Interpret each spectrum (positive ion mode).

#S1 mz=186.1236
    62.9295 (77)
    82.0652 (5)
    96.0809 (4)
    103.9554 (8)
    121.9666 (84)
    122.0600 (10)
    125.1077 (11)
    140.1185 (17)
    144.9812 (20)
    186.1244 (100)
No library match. No confident formula. Fragments with one fitting formula: 140.1185 C7H14N3+, 125.1077 C7H13N2+, 96.0809 C6H10N+, 82.0652 C5H8N+. Observed at 566 s.

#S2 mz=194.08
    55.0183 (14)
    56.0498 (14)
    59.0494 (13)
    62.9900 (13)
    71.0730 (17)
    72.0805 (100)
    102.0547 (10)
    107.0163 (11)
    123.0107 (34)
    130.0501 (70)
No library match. No confident formula. Fragments with one fitting formula: 130.0501 C5H8NO3+, 102.0547 C4H8NO2+, 72.0805 C4H10N+, 59.0494 C3H7O+, 56.0498 C3H6N+, 55.0183 C3H3O+. Observed at 568 s.

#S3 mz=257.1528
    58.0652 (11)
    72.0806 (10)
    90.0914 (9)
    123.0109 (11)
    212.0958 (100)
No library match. No confident formula. Fragments with one fitting formula: 90.0914 C4H12NO+, 72.0806 C4H10N+, 58.0652 C3H8N+. Observed at 568 s.

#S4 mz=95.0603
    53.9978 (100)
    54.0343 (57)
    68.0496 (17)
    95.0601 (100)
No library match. No confident formula. Fragments with one fitting formula: 68.0496 C4H6N+, 54.0343 C3H4N+. Observed at 573 s.

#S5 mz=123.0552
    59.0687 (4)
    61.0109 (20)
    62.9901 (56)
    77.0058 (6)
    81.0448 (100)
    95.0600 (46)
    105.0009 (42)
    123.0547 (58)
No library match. No confident formula. Fragments with one fitting formula: 95.0600 C5H7N2+, 81.0448 C4H5N2+. Observed at 576 s.

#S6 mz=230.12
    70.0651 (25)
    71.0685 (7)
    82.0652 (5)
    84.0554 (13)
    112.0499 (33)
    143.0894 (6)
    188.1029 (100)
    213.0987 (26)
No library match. No confident formula. Fragments with one fitting formula: 70.0651 C4H8N+. Observed at 580 s.

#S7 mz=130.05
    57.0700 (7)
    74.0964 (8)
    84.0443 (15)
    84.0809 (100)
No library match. No confident formula. Fragments with one fitting formula: 84.0443 C4H6NO+. Observed at 584 s.

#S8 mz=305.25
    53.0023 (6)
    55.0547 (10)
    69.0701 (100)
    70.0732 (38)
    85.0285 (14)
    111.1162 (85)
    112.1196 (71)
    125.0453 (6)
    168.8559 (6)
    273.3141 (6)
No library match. No confident formula. Fragments with one fitting formula: 85.0285 C4H5O2+, 69.0701 C5H9+, 55.0547 C4H7+. Observed at 585 s.

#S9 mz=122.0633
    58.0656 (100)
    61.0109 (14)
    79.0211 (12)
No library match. No confident formula. Fragments with one fitting formula: 58.0656 C3H8N+. Observed at 588 s.

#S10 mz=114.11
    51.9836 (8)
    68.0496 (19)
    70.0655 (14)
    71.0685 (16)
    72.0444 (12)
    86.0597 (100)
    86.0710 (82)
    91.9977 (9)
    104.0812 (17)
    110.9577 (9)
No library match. No confident formula. Observed at 594 s.

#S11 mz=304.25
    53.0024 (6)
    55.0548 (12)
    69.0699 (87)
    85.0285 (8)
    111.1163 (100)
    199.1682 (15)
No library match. No confident formula. Fragments with one fitting formula: 85.0285 C4H5O2+, 69.0699 C5H9+. Observed at 594 s.

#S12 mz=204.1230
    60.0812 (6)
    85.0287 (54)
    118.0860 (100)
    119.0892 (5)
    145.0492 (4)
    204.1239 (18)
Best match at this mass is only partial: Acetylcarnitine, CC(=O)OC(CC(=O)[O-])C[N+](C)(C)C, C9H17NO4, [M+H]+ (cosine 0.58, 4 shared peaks). No confident formula. Fragments with one fitting formula: 118.0860 C5H12NO2+, 85.0287 C4H5O2+, 60.0812 C3H10N+. Observed at 595 s.

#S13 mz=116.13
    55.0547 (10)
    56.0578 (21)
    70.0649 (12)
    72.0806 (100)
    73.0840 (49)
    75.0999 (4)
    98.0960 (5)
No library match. No confident formula. Fragments with one fitting formula: 72.0806 C4H10N+. Observed at 599 s.

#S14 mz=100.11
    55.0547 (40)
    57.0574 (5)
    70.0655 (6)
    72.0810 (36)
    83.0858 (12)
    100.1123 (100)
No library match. No confident formula. Observed at 603 s.

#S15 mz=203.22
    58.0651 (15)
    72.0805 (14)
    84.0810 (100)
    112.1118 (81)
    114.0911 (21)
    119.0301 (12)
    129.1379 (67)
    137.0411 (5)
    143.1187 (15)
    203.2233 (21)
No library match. No confident formula. Observed at 611 s.

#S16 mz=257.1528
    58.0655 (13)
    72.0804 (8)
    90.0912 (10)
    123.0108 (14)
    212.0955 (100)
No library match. No confident formula. Fragments with one fitting formula: 90.0912 C4H12NO+, 72.0804 C4H10N+, 58.0655 C3H8N+. Observed at 616 s.

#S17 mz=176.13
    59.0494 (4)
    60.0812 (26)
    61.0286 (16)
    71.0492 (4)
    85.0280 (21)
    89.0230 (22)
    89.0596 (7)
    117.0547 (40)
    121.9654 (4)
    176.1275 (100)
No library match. No confident formula. Fragments with one fitting formula: 117.0547 C5H9O3+, 71.0492 C4H7O+, 61.0286 C2H5O2+, 60.0812 C3H10N+, 59.0494 C3H7O+. Observed at 624 s.

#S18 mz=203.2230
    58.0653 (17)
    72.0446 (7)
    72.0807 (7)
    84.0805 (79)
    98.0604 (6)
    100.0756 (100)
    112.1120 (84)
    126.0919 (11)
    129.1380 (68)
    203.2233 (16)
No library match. No confident formula. Fragments with one fitting formula: 72.0807 C4H10N+, 58.0653 C3H8N+. Observed at 627 s.

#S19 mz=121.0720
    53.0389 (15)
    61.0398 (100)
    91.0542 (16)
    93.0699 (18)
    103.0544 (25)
The ion at 61.0398 would be the monomer if this is a proton-bound dimer. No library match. No confident formula. Fragments with one fitting formula: 53.0389 C4H5+. Observed at 627 s.

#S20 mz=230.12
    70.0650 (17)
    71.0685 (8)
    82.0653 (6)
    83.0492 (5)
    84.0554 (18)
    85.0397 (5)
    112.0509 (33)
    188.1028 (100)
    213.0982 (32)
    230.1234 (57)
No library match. No confident formula. Fragments with one fitting formula: 83.0492 C5H7O+, 82.0653 C5H8N+, 70.0650 C4H8N+. Observed at 629 s.

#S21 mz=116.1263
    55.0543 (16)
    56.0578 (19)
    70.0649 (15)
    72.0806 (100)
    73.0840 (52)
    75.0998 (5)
Ion C6H15N2+, likely [M+H]+ of C6H14N2; structure open. The selected precursor is its M+1 isotope peak. (p = 0.90). Observed at 632 s.

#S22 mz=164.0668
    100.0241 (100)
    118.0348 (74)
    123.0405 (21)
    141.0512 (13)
Likely magnesium adduct ion: MgC6H10N3O+. (p = 0.56). Observed at 633 s.

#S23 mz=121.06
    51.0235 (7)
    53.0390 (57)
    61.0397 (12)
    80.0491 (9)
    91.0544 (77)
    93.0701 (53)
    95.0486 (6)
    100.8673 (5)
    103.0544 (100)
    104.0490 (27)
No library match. No confident formula. Fragments with one fitting formula: 53.0390 C4H5+. Observed at 636 s.

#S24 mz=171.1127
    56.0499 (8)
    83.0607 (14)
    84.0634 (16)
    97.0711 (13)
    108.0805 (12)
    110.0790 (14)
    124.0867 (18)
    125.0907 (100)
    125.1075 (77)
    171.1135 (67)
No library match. No confident formula. Fragments with one fitting formula: 125.1075 C7H13N2+, 124.0867 C6H10N3+, 108.0805 C7H10N+, 83.0607 C4H7N2+, 56.0499 C3H6N+. Observed at 638 s.

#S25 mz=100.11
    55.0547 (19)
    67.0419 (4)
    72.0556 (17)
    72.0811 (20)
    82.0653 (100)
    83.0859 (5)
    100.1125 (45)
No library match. No confident formula. Observed at 646 s.

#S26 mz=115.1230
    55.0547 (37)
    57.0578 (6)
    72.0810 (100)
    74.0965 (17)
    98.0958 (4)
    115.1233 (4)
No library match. No confident formula. Fragments with one fitting formula: 74.0965 C4H12N+, 72.0810 C4H10N+. Observed at 648 s.

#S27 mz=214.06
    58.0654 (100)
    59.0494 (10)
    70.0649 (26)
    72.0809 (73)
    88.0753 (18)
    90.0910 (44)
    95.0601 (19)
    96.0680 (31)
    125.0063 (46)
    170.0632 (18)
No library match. No confident formula. Fragments with one fitting formula: 95.0601 C5H7N2+, 59.0494 C3H7O+, 58.0654 C3H8N+. Observed at 653 s.

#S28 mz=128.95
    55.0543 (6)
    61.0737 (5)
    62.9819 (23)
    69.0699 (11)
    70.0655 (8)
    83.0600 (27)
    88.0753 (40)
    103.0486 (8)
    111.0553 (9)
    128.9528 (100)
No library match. No confident formula. Observed at 656 s.

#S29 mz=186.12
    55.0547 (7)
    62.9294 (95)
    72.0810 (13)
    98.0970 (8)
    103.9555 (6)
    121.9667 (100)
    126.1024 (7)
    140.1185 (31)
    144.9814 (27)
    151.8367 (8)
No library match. No confident formula. Fragments with one fitting formula: 72.0810 C4H10N+. Observed at 666 s.

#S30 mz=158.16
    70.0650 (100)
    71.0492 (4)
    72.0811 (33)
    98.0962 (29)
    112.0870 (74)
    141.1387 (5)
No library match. No confident formula. Observed at 667 s.

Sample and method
Organism: Homo sapiens
MS platform: Q Exactive
Sample metadata: extract: chloroform/methanol/water (1:3:1); material: urine; smoking: NonSmoker; method: pHILIC, Q Exactive, positive mode MS/MS; clinical group: resistant hypertension patients
Dataset: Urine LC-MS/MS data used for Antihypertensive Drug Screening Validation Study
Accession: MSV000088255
